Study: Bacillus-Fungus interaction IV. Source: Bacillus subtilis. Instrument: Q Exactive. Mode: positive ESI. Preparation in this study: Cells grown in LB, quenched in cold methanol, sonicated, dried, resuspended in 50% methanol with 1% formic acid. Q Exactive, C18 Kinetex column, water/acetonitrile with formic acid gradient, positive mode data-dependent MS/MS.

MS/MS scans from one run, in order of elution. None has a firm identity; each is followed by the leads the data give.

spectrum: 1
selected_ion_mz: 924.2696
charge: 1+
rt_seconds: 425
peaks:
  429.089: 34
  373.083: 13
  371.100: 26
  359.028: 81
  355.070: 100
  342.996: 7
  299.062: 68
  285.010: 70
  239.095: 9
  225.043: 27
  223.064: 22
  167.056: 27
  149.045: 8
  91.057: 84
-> Likely siloxane background ion. Confidence 0.95.

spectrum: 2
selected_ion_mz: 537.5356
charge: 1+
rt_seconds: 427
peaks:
  299.306: 21  # C18H39N2O+
  282.279: 100  # C18H36NO+
  281.295: 29  # C18H37N2+
  109.101: 4
  95.086: 6  # C7H11+
  83.086: 3
  81.070: 5  # C6H9+
-> Likely N-[2-(hexadecanoylamino)ethyl]hexadecanamide, CCCCCCCCCCCCCCCC(=O)NCCNC(=O)CCCCCCCCCCCCCCC or a close isomer (C34H68N2O2, [M+H]+). Confidence 0.72.
Chance of each structure for C34H68N2O2 [M+H]+: N-[2-(hexadecanoylamino)ethyl]hexadecanamide, CCCCCCCCCCCCCCCC(=O)NCCNC(=O)CCCCCCCCCCCCCCC, p=0.72; 2-hexyl-N-[2-(2-hexyldecanoylamino)ethyl]decanamide, CCCCCCCCC(CCCCCC)C(=O)NCCNC(=O)C(CCCCCC)CCCCCCCC, p=0.04; other, p=0.24

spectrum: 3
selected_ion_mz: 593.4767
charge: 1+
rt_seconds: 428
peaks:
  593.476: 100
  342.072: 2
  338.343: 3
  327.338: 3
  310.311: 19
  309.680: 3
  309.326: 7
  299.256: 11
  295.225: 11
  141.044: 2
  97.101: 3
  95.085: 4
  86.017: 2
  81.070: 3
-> Ion formula probably C34H66NaO6+. Another ion of the same compound would help confirm this.

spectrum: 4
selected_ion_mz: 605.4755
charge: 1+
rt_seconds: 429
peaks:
  605.476: 100  # C35H66NaO6+ (precursor)
  321.240: 2  # C18H34NaO3+
  307.225: 33  # C17H32NaO3+
  299.259: 26  # C18H35O3+
  243.232: 2  # C15H31O2+
  137.133: 1
  123.117: 1  # C9H15+
  111.117: 1  # C8H15+
  109.101: 3  # C8H13+
  97.101: 1
  95.086: 4  # C7H11+
  85.102: 3  # C6H13+
  83.086: 4  # C6H11+
  81.070: 4  # C6H9+
-> Ion formula probably C35H66NaO6+.

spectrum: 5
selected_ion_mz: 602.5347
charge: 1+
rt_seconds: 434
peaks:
  567.499: 14  # C35H67O5+
  369.301: 11
  341.269: 100
  327.290: 6  # C20H39O3+
  299.258: 46  # C18H35O3+
  137.132: 4  # C10H17+
  123.117: 7  # C9H15+
  111.117: 6  # C8H15+
  109.101: 12  # C8H13+
  97.101: 11  # C7H13+
  95.086: 17  # C7H11+
  85.101: 4
  83.086: 11  # C6H11+
  81.070: 14  # C6H9+
-> C35H72NO6+; most likely C35H68O6 as [M+NH4]+. No structure assigned. Confidence 0.86.

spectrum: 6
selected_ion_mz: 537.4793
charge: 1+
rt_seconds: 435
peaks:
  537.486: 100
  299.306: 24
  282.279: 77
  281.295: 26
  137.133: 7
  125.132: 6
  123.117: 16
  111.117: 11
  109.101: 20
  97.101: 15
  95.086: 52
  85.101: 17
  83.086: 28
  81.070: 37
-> By mass alone: 137.133 C10H17+, 125.132 C9H17+, 123.117 C9H15+, 111.117 C8H15+, 109.101 C8H13+, 97.101 C7H13+, 95.086 C7H11+, 85.101 C6H13+, 83.086 C6H11+, 81.070 C6H9+. Tentative formulas, best first: C36H61N2O+ 0.49. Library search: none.

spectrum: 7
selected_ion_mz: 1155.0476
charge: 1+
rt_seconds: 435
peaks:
  975.825: 3
  551.504: 70
  327.289: 81  # C20H39O3+
  299.258: 100  # C18H35O3+
  123.117: 7  # C9H15+
  111.117: 6  # C8H15+
  109.101: 13  # C8H13+
  97.101: 8  # C7H13+
  95.086: 20  # C7H11+
  85.101: 7  # C6H13+
  83.086: 9  # C6H11+
  81.070: 13  # C6H9+
-> Ion formula probably C70H140NO10+.

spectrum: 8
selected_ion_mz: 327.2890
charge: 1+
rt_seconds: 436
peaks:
  327.290: 100  # C20H39O3+ (precursor)
  271.263: 6  # C17H35O2+
  170.072: 3
  169.809: 4
  123.117: 7  # C9H15+
  121.116: 4
  109.102: 18  # C8H13+
  97.101: 14  # C7H13+
  95.086: 25  # C7H11+
  90.977: 6
  85.101: 11  # C6H13+
  83.086: 10  # C6H11+
  81.070: 12  # C6H9+
-> Tentatively the lipid MG 17:0 (C20H40O4, [M+H-H2O]+). Confidence 0.60.
